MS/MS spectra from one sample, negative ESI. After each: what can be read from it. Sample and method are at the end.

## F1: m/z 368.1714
368.1713:100[C18H26NO7- precursor] 206.0903:27 162.0231:23 142.1237:20[C8H16NO-] 168.1029:16[C9H14NO2-] 350.1603:15[C18H24NO6- (H2O lost)] 306.1707:15[C17H24NO4- (CH2O3 lost)] 205.0867:14[C12H13O3- (C6H13NO4 lost)] 61.9883:14 194.0539:14 134.0375:12[C8H6O2-•] 162.1008:12 135.0406:11 161.0973:11[C11H13O-]
Identity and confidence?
Tentative composition C18H26NO7-. Energy setting: 27.5.

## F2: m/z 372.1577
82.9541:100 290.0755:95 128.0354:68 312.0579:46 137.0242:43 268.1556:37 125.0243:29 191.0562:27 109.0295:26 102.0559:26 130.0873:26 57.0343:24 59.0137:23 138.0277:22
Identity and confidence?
By mass alone: 130.0873 C6H12NO2-, 128.0354 C5H6NO3-, 125.0243 C6H5O3-, 109.0295 C6H5O2-, 102.0559 C4H8NO2-, 59.0137 C2H3O2-, 57.0343 C3H5O-. No confident formula. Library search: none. Energy setting: 27.5.

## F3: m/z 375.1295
59.0137:100[C2H3O2-] 153.0557:45[C8H9O3-] 217.0028:41 174.9923:12 61.9883:5
Annotation?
[M+CH3COO]- of C14H20O8; probably vanilloloside, COc1cc(CO)ccc1OC1OC(CO)C(O)C(O)C1O or a near isomer. Class: Organooxygen compounds. Energy setting: 27.5.
Structure candidates for C14H20O8 [M+CH3COO]-, most likely first: vanilloloside, COc1cc(CO)ccc1OC1OC(CO)C(O)C(O)C1O: 0.85; something else: 0.15

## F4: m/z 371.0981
59.0138:100[C2H3O2-] 121.0295:21[C7H5O2-] 130.0873:21 249.0611:14[C9H13O8- (C7H6O2 lost)] 371.0973:14[C16H19O10- precursor] 191.0556:8[C7H11O6- (C9H8O4 lost)] 113.0245:7[C5H5O3-] 71.0138:6[C3H3O2-] 85.0295:6[C4H5O2-] 180.1031:5 75.0087:5[C2H3O3-] 354.2044:5
Which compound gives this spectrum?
Likely formula C16H20O10 ([M-H]-, ion C16H19O10-). Energy setting: 27.5.

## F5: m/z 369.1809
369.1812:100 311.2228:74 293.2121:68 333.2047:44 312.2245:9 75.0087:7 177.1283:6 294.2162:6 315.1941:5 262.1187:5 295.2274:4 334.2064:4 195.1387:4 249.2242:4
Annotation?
Precursor loses HCl to 333.2047. By mass alone: 75.0087 C2H3O3-. No confident formula. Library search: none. Energy setting: 27.5.

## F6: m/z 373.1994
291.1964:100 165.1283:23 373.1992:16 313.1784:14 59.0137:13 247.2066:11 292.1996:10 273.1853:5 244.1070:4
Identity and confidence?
Precursor loses C2H4O2 to 313.1784. By mass alone: 165.1283 C11H17O-, 59.0137 C2H3O2-. No confident formula. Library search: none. Energy setting: 27.5.

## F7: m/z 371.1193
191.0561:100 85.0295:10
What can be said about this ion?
Precursor loses C6H12O6 to 191.0561. By mass alone: 85.0295 C4H5O2-. No confident formula. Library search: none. Energy setting: 27.5.

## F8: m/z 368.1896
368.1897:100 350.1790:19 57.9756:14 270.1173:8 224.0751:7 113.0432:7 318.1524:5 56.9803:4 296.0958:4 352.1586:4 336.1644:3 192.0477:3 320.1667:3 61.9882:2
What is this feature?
Precursor loses H2O to 350.1790, CH4O to 336.1644. Ranked ion formulas (unconfirmed): C19H30NO4S- (88% of fragment height). If C19H30NO4S-: fragment formulas: 352.1586 C18H26NO4S-, 350.1790 C19H28NO3S-, 336.1644 C18H26NO3S-, 318.1524 C18H24NO2S-, 296.0958 C14H18NO4S-, 270.1173 C13H20NO3S-, 224.0751 C11H14NO2S-, 113.0432 C6H9S-, 57.9756 CNS-, 56.9803 C2HS-. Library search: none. Energy setting: 27.5.

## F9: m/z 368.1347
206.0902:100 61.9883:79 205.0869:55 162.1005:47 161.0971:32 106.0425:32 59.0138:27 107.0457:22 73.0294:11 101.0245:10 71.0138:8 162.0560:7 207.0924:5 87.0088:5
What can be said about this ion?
By mass alone: 101.0245 C4H5O3-, 73.0294 C3H5O2-, 71.0138 C3H3O2-, 59.0138 C2H3O2-. No confident formula. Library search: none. Energy setting: 27.5.

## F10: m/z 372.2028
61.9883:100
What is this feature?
The ion is C18H30NO7-. Energy setting: 27.5.

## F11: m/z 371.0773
121.0295:100[C7H5O2-] 371.0768:17[C19H15O8- precursor] 179.0350:10[C9H7O4- (C10H8O4 lost)]
Which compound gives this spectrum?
Likely formula C19H16O8 ([M-H]-, ion C19H15O8-). Energy setting: 27.5.

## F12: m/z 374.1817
59.0137:100[C2H3O2-] 57.0344:55[C3H5O-] 288.1613:49 85.0297:44[C4H5O2-] 191.0560:40[C7H11O6- (C10H17NO2 lost)] 87.0090:38[C3H3O3-] 73.0298:29[C3H5O2-] 330.7708:27 71.0139:26[C3H3O2-] 357.0778:25 119.0338:24 123.1331:23 151.8893:23
What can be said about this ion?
Tentative composition C17H28NO8-. Energy setting: 27.5.

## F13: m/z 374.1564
243.0620:100[C9H11N2O6- (C6H13NO2 lost)] 130.0873:74[C6H12NO2-] 110.0248:39[C5H4NO2-] 111.0201:17[C4H3N2O2-] 200.0564:17[C8H10NO5- (C7H14N2O3 lost)] 82.0297:11[C4H4NO-] 152.0352:7[C7H6NO3-] 244.0638:6 66.0348:5[C4H4N-] 140.0353:5[C6H6NO3-]
Identity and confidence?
Tentative composition C15H24N3O8-. Energy setting: 27.5.

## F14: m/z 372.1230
145.0981:100[C6H13N2O2-] 372.1230:77[C15H22N3O6S- precursor] 122.0611:31[C7H8NO-] 328.1332:22[C14H22N3O4S- (CO2 lost)] 354.1125:15[C15H20N3O5S- (H2O lost)] 187.0907:14[C8H15N2OS- (C7H7NO5 lost)] 225.0333:12[C9H9N2O3S- (C6H13NO3 lost)] 250.1560:12[C13H20N3O2- (C2H2O4S lost)] 58.9959:11[C2H3S-] 110.0610:10[C6H8NO-] 294.1455:8[C14H20N3O4- (CH2O2S lost)] 214.1202:5[C9H16N3O3- (C6H6O3S lost)] 170.1297:5[C8H16N3O-] 171.0770:5[C7H11N2O3-]
Identity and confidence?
Tentative composition C15H22N3O6S-. Energy setting: 27.5.

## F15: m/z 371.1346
59.0138:100[C2H3O2-]
Which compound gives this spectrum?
Tentative composition C17H23O9-. Energy setting: 27.5.

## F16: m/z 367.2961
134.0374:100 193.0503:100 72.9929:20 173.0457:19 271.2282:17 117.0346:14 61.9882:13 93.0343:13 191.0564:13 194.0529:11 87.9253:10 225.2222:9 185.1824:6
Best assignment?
By mass alone: 93.0343 C6H5O-, 72.9929 C2HO3-. No confident formula. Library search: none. Energy setting: 27.5.

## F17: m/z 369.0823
191.0560:100[C7H11O6- (C9H6O4 lost)] 133.0295:68[C8H5O2-] 93.0345:63[C6H5O-] 173.0454:54[C7H9O5- (C9H8O5 lost)] 351.0720:16[C16H15O9- (H2O lost)] 87.0087:15[C3H3O3-] 195.0298:13[C9H7O5- (C7H10O5 lost)] 177.0191:13[C9H5O4- (C7H12O6 lost)] 215.0562:11[C9H11O6- (C7H6O4 lost)] 369.0817:10[C16H17O10- precursor] 67.0189:10[C4H3O-] 111.0453:9[C6H7O2-] 85.0295:8[C4H5O2-] 105.0347:5[C7H5O-]
Which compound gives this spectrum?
[M-H]- of C16H18O10; a weak lead is O=C(C=Cc1ccc(O)c(O)c1O)OC1CC(O)(C(=O)O)CC(O)C1O or something close to it. Energy setting: 27.5.

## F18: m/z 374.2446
374.2447:100[C21H32N3O3- precursor] 232.1091:10[C12H14N3O2- (C9H18O lost)] 217.0032:5 59.0138:5[C2H3O2-] 290.1871:2[C16H24N3O2- (C5H8O lost)] 61.9883:2 289.1805:2[C18H25O3- (C3H7N3 lost)] 316.1662:1[C17H22N3O3- (C4H10 lost)] 174.9924:1 101.0608:1[C5H9O2-] 358.2120:1 215.9603:1 233.1128:1
What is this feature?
Tentative composition C21H32N3O3-. Class: Benzene and substituted derivatives. Energy setting: 27.5.

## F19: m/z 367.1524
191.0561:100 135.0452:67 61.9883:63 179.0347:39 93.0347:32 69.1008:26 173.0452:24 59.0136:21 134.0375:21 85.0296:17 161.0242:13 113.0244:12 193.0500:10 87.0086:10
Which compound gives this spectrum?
By mass alone: 113.0244 C5H5O3-, 93.0347 C6H5O-, 87.0086 C3H3O3-, 85.0296 C4H5O2-, 59.0136 C2H3O2-. Ranked ion formulas (unconfirmed): C17H23N2O7- (88% of fragment height). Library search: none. Energy setting: 27.5.

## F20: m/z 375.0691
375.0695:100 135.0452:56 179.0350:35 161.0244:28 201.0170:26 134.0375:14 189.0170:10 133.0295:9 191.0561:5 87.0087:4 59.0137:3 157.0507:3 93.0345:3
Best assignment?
Ranked ion formulas (unconfirmed): C14H19N2O6S2- (97% of fragment height). If right, neutral C14H20N2O6S2, [M-H]-. If C14H19N2O6S2-: assigned ions: 201.0170 C7H9N2OS2-, 189.0170 C6H9N2OS2-, 179.0350 C9H7O4-, 161.0244 C9H5O3-, 157.0507 C7H9O4-, 135.0452 C8H7O2-, 133.0295 C8H5O2-, 93.0345 C6H5O-, 87.0087 C3H3O3-, 59.0137 C2H3O2-. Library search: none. Energy setting: 27.5.

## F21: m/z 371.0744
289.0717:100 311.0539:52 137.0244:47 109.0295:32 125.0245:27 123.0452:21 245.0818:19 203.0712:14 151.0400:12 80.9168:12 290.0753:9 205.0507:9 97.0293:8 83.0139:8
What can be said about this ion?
Precursor loses C2H4O2 to 311.0539. By mass alone: 125.0245 C6H5O3-, 123.0452 C7H7O2-, 109.0295 C6H5O2-, 97.0293 C5H5O2-, 83.0139 C4H3O2-. No confident formula. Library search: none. Energy setting: 27.5.

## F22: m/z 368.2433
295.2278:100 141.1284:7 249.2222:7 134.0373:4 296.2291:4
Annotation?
Ranked ion formulas (unconfirmed): C20H34NO5- (78% of fragment height). If right, neutral C20H35NO5, [M-H]-. If C20H34NO5-: assigned ions: 295.2278 C18H31O3-, 249.2222 C17H29O-, 141.1284 C9H17O-. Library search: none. Energy setting: 27.5.

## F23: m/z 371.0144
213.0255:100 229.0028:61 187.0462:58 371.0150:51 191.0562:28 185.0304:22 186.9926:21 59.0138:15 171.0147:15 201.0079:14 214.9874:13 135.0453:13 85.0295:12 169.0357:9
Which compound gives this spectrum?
By mass alone: 85.0295 C4H5O2-, 59.0138 C2H3O2-. No confident formula. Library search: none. Energy setting: 27.5.

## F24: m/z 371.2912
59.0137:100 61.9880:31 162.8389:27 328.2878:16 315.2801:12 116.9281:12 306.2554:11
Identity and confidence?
By mass alone: 59.0137 C2H3O2-. Ranked ion formulas (unconfirmed): C20H39N2O4- (44% of fragment height). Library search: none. Energy setting: 27.5.

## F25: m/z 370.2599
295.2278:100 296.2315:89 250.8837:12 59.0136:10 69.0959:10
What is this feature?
The ion is C20H36NO5-. Much of the strong signal is not assigned to this ion. Energy setting: 27.5.

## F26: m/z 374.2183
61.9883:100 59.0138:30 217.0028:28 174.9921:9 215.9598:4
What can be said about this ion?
By mass alone: 59.0138 C2H3O2-. Ranked ion formulas (unconfirmed): C18H32NO7- (51% of fragment height). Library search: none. Energy setting: 27.5.

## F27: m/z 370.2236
59.0138:100[C2H3O2-] 61.9883:27 197.0454:15[C9H9O5- (C10H23NO lost)] 266.1399:12[C14H20NO4- (C5H12O2 lost)] 57.0345:8[C3H5O-] 87.0087:6[C3H3O3-] 152.0116:6 153.0554:6[C8H9O3-] 133.0292:6[C8H5O2-] 107.0502:5[C7H7O-] 121.0293:5[C7H5O2-] 73.0293:4[C3H5O2-]
Which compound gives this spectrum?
Tentative composition C19H32NO6-. Energy setting: 27.5.

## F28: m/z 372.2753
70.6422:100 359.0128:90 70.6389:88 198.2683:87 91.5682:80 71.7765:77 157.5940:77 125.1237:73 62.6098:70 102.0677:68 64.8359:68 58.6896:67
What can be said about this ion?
Tentative composition C20H38NO5-. Much of the strong signal is not assigned to this ion. Energy setting: 27.5.

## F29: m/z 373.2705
330.2648:100[C18H36NO4- (HNCO lost)] 71.0138:33[C3H3O2-] 69.0571:31 86.0248:18[C3H4NO2-] 59.0138:14[C2H3O2-] 312.2576:5 221.8242:5
Best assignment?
Tentative composition C19H37N2O5-. Energy setting: 27.5.

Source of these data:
Study organism: Stemona japonica
MS platform: Q Exactive
Title: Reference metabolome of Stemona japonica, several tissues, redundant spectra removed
